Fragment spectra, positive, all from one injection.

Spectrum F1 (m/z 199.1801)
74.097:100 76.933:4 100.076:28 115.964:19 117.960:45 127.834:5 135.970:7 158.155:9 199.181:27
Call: Likely formula C11H22N2O ([M+H]+, ion C11H23N2O+). Likely class: Organic carbonic acids and derivatives. Elutes at 665 s.
Chance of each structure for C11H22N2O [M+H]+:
- 3-cyclohexyl-1,1-diethylurea, CCN(CC)C(=O)NC1CCCCC1 (0.32)
- other (0.68)
Fragment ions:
- 199.181: C11H23N2O+ precursor
- 158.155: C9H20NO+ (loss of C2H3N)
- 100.076: C5H10NO+ (loss of C6H13N)
- 74.097: C4H12N+

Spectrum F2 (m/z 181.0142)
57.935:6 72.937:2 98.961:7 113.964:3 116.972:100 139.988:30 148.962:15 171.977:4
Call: Likely inorganic or metal-containing ion. Elutes at 667 s.

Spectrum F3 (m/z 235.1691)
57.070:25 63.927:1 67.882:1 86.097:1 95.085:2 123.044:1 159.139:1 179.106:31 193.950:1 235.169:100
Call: [M+H]+ of C15H22O2; a weak lead is 3,5-Ditert-butyl-4-hydroxybenzaldehyde, CC(C)(C)c1cc(C=O)cc(C(C)(C)C)c1O or something close to it. Elutes at 632 s.
Chance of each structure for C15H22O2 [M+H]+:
- 3,5-Ditert-butyl-4-hydroxybenzaldehyde, CC(C)(C)c1cc(C=O)cc(C(C)(C)C)c1O (0.44)
- 3,5-Di-tert-butylsalicylaldehyde, CC(C)(C)c1cc(C=O)c(O)c(C(C)(C)C)c1 (0.06)
- other (0.50)
Fragment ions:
- 235.169: C15H23O2+ precursor
- 179.106: C11H15O2+ (loss of C4H8)
- 123.044: C7H7O2+
- 95.085: C7H11+
- 57.070: C4H9+

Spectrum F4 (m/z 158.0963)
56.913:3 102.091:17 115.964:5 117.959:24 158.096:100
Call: Likely inorganic or metal-containing ion. This scan alone may not settle the call. Elutes at 678 s.

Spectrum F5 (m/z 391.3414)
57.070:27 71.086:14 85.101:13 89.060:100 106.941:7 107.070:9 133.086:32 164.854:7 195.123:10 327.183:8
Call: [M+H]+ of C22H46O5; a weak lead is 2-[2-[2-(2-tetradecoxyethoxy)ethoxy]ethoxy]ethanol, CCCCCCCCCCCCCCOCCOCCOCCOCCO or something close to it. Likely class: Organooxygen compounds. Elutes at 648 s.
Chance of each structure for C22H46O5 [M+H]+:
- 2-[2-[2-(2-tetradecoxyethoxy)ethoxy]ethoxy]ethanol, CCCCCCCCCCCCCCOCCOCCOCCOCCO (0.40)
- other (0.60)
Fragment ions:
- 195.123: C8H19O5+
- 107.070: C4H11O3+
- 85.101: C6H13+
- 71.086: C5H11+
- 57.070: C4H9+

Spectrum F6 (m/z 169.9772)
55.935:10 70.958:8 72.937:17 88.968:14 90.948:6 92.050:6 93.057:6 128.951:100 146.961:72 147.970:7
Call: Likely inorganic or metal-containing ion. Elutes at 643 s.

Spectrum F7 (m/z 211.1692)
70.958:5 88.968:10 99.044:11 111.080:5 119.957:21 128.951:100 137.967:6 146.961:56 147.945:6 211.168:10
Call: Ion formula C13H23O2+; adduct and structure open. This scan alone may not settle the call. Some main peaks are unassigned, so the spectrum may be mixed. Elutes at 630 s.

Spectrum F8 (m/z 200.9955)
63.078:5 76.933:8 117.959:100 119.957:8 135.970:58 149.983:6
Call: Likely inorganic or metal-containing ion. Elutes at 640 s.

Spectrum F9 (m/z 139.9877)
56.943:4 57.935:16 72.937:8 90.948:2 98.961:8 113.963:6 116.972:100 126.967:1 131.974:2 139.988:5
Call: Likely inorganic or metal-containing ion. Elutes at 651 s.

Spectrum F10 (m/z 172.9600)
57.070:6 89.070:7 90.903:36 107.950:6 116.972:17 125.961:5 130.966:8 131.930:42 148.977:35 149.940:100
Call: Likely inorganic or metal-containing ion. Elutes at 644 s.

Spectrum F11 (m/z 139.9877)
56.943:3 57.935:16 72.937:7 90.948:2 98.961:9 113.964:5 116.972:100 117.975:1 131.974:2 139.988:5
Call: Likely inorganic or metal-containing ion. Elutes at 681 s.

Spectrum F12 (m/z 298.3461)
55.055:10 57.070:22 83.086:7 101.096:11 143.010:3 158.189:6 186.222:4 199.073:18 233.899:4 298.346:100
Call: Tentative composition C20H44N+. This scan alone may not settle the call. Elutes at 633 s.
Fragment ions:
- 298.346: C20H44N+ precursor
- 186.222: C12H28N+
- 158.189: C10H24N+
- 83.086: C6H11+
- 57.070: C4H9+
- 55.055: C4H7+

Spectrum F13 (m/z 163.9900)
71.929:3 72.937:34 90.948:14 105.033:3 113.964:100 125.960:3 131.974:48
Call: Likely inorganic or metal-containing ion. Elutes at 653 s.

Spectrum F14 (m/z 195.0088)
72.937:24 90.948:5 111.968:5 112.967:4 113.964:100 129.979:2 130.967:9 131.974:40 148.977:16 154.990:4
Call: Likely inorganic or metal-containing ion. Elutes at 637 s.

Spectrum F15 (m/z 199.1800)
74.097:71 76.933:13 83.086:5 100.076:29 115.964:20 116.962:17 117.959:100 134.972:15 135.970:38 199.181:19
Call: Likely formula C11H22N2O ([M+H]+, ion C11H23N2O+). Some main peaks are unassigned, so the spectrum may be mixed. Elutes at 635 s.

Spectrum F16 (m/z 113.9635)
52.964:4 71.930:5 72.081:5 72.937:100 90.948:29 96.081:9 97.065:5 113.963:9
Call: Probably not a sample metabolite as such: iron adduct ion, FeC2H4NO+. Elutes at 651 s.

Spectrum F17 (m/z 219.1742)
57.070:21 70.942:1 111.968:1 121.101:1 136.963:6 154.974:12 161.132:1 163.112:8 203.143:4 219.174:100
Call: Likely formula C15H22O ([M+H]+, ion C15H23O+). Elutes at 634 s.
Chance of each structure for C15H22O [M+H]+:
- 3,5-Di-tert-butylbenzaldehyde, CC(C)(C)c1cc(C=O)cc(C(C)(C)C)c1 (0.22)
- C=C1C=C(C(C)(C)C)C(=O)C(C(C)(C)C)=C1 (0.10)
- other (0.68)
Fragment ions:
- 219.174: C15H23O+ precursor
- 203.143: C14H19O+ (loss of CH4)
- 163.112: C11H15O+ (loss of C4H8)
- 161.132: C12H17+ (loss of C3H6O)
- 121.101: C9H13+ (loss of C6H10O)
- 57.070: C4H9+

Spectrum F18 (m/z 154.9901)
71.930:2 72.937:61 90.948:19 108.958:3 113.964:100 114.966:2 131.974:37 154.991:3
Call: Likely inorganic or metal-containing ion. Elutes at 644 s.

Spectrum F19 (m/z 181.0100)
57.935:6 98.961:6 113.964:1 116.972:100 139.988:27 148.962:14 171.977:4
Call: Likely inorganic or metal-containing ion. Elutes at 698 s.

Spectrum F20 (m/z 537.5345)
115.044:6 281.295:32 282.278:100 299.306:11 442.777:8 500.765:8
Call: [M+H]+ of C34H68N2O2; a weak lead is N-[2-(hexadecanoylamino)ethyl]hexadecanamide, CCCCCCCCCCCCCCCC(=O)NCCNC(=O)CCCCCCCCCCCCCCC or something close to it. Likely class: Fatty Acyls. Elutes at 656 s.
Chance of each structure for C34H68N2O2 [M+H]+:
- N-[2-(hexadecanoylamino)ethyl]hexadecanamide, CCCCCCCCCCCCCCCC(=O)NCCNC(=O)CCCCCCCCCCCCCCC (0.42)
- 2-hexyl-N-[2-(2-hexyldecanoylamino)ethyl]decanamide, CCCCCCCCC(CCCCCC)C(=O)NCCNC(=O)C(CCCCCC)CCCCCCCC (0.04)
- other (0.54)
Fragment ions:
- 299.306: C18H39N2O+
- 282.278: C18H36NO+
- 281.295: C18H37N2+

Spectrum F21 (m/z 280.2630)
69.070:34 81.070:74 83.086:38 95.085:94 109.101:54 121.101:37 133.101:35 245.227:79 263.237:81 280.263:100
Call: Ion formula C18H34NO+; adduct and structure open. Likely class: Fatty Acyls. Elutes at 641 s.
Fragment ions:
- 280.263: C18H34NO+ precursor
- 263.237: C18H31O+ (loss of NH3)
- 245.227: C18H29+ (loss of H2O + NH3)
- 133.101: C10H13+
- 121.101: C9H13+
- 109.101: C8H13+
- 95.085: C7H11+
- 83.086: C6H11+
- 81.070: C6H9+
- 69.070: C5H9+

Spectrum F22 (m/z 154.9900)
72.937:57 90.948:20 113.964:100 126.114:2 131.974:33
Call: Likely inorganic or metal-containing ion. Elutes at 675 s.

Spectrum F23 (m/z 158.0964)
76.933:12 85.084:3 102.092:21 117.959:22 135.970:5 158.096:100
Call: Likely inorganic or metal-containing ion. This scan alone may not settle the call. Elutes at 648 s.

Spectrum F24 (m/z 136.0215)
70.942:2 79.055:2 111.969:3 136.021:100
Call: Tentative composition C7H6NS+. Elutes at 668 s.

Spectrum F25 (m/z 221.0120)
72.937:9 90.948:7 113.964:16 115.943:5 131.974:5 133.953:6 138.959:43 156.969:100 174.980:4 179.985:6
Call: Likely inorganic or metal-containing ion. Elutes at 637 s.

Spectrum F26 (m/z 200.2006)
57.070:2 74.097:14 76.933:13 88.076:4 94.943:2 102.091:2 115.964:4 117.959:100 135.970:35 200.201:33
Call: Likely formula C12H25NO ([M+H]+, ion C12H26NO+). Some main peaks are unassigned, so the spectrum may be mixed. Elutes at 630 s.

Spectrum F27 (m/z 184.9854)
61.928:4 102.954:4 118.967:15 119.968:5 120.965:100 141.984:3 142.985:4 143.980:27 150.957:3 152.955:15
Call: Likely inorganic or metal-containing ion. Elutes at 689 s.

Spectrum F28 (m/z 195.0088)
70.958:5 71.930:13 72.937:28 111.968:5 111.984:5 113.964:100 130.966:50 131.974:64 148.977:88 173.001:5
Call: Likely inorganic or metal-containing ion. Elutes at 669 s.

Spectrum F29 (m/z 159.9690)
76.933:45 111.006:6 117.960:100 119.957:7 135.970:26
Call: Likely inorganic or metal-containing ion. Elutes at 642 s.

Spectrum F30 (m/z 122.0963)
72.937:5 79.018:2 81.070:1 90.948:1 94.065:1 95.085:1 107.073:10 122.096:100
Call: [M+H]+ of C8H11N; best candidate, uncertain: N,N-Dimethylaniline, CN(C)c1ccccc1. Elutes at 650 s.
Chance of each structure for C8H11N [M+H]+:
- N,N-Dimethylaniline, CN(C)c1ccccc1 (0.61)
- 2,4,6-Trimethylpyridine, Cc1cc(C)nc(C)c1 (0.10)
- 5-ethyl-2-methylidene-1H-pyridine, C=C1C=CC(CC)=CN1 (0.06)
- other (0.23)
Fragment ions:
- 122.096: C8H12N+ precursor
- 107.073: C7H9N+•
- 95.085: C7H11+ (loss of HCN)
- 94.065: C6H8N+ (loss of C2H4)
- 81.070: C6H9+ (loss of C2H3N)

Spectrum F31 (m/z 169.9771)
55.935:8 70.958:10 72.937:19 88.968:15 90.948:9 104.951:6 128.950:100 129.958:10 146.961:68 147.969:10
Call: Likely inorganic or metal-containing ion. Elutes at 673 s.

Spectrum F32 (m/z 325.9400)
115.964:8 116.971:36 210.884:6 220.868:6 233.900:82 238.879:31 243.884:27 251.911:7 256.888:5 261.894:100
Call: Likely inorganic or metal-containing ion. Elutes at 658 s.

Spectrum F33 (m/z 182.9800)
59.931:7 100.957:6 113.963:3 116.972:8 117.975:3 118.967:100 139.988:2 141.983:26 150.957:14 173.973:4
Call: Likely inorganic or metal-containing ion. Elutes at 658 s.

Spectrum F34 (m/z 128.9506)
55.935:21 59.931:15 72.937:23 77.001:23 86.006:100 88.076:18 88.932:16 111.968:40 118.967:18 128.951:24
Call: Formula: undetermined. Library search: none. Elutes at 642 s.

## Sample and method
Mass spectrometer: Q Exactive
Run type: blank
Method: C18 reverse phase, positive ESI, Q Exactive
Dataset: ABX 3D Mouse Plates 17-21
